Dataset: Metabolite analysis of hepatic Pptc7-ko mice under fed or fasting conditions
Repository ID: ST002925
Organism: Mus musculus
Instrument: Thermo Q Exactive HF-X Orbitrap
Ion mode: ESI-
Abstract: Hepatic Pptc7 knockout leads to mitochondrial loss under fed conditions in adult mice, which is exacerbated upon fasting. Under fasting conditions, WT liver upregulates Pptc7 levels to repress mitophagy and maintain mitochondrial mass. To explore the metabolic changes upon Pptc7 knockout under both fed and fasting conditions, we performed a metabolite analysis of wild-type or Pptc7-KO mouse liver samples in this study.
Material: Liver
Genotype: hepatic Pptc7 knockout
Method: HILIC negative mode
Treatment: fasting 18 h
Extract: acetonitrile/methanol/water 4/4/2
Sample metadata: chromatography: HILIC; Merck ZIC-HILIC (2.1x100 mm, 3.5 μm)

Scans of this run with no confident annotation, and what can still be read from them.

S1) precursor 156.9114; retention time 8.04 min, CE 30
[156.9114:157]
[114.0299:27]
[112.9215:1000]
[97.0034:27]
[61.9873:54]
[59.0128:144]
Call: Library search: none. Formula: undetermined. Mass differences fit CO2 to 112.9215.

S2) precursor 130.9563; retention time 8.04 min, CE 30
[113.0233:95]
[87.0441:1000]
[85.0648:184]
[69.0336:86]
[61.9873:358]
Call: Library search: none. Formula: undetermined.

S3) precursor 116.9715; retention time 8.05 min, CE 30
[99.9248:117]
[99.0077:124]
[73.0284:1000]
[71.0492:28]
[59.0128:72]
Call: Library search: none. Formula: undetermined.

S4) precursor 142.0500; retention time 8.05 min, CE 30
[142.0500:1000] "C6H8NO3- (precursor)"
[124.9870:178]
[121.1109:8]
[115.0025:17]
[112.9871:59]
[98.0600:32] "C5H8NO- loss of CO2"
[96.9920:17] "C4HO3- loss of C2H7N"
[96.0444:11] "C5H6NO- loss of CH2O2"
[89.0715:7]
[87.0077:17] "C3H3O3- loss of C3H5N"
[82.0288:16] "C4H4NO- loss of C2H4O2"
[80.9972:17] "C4HO2- loss of C2H7NO"
[77.0554:8]
[74.0235:8] "C2H4NO2- loss of C4H4O"
[71.0128:195] "C3H3O2- loss of C3H5NO"
[62.9589:6]
[60.9197:7]
[60.0160:52]
[59.0127:58] "C2H3O2- loss of C4H5NO"
[53.0021:58] "C3HO- loss of C3H7NO2"
Call: Ion formula probably C6H8NO3-. Confidence 0.89.

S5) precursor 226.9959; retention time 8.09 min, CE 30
[226.9959:69] "C6H8ClO7- (precursor)"
[191.0190:61] "C6H7O7- loss of HCl"
[173.0084:355] "C6H5O6- loss of H3ClO"
[142.9977:49] "C5H3O5- loss of CH5ClO2"
[129.0183:167] "C5H5O4- loss of CH3ClO3"
[112.9870:452] "C4HO4-"
[111.0077:300] "C5H3O3-"
[99.0077:1000] "C4H3O3-"
[85.0285:109] "C4H5O2-"
[83.0127:53] "C4H3O2-"
[73.0284:37]
[71.0127:60] "C3H3O2-"
[57.0334:145] "C3H5O-"
Call: Likely formula C6H9ClO7 ([M-H]-, ion C6H8ClO7-). Confidence 0.81.
Ranked candidates: O=C1OC(C(O)CO)C2(O)OC12O as [M+Cl]-: 0.08 | 5-[(1S)-1,2-dihydroxyethyl]-4-hydroperoxyoxolane-2,3-dione, O=C1OC(C(O)CO)C(OO)C1=O as [M+Cl]-: 0.07 | 5-[(1S)-1,2-dihydroxyethyl]-3,3-dihydroxyoxolane-2,4-dione, O=C1OC(C(O)CO)C(=O)C1(O)O as [M+Cl]-: 0.06 | O=C(O)C(O)C(O)C(Cl)C(O)C(=O)O as [M-H]- (in silico): 0.04 | none of these: 0.75

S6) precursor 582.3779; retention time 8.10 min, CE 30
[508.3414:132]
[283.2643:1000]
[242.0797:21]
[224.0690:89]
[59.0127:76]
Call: Ion formula probably C28H57NO9P-. The call may need more than this one scan.

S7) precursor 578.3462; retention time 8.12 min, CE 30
[504.3091:92]
[279.2327:1000]
[242.0796:24]
[224.0688:109] "C7H15NO5P-"
[59.0127:80] "C2H3O2-"
Call: Tentatively the lipid LPC 18:2 (C26H50NO7P, [M+CH3COO]-). Confidence 0.67.

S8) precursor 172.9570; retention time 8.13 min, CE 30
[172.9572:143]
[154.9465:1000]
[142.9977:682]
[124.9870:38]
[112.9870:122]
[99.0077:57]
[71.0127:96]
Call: Likely inorganic or metal-containing ion. Confidence 0.80. The spectrum may be mixed.
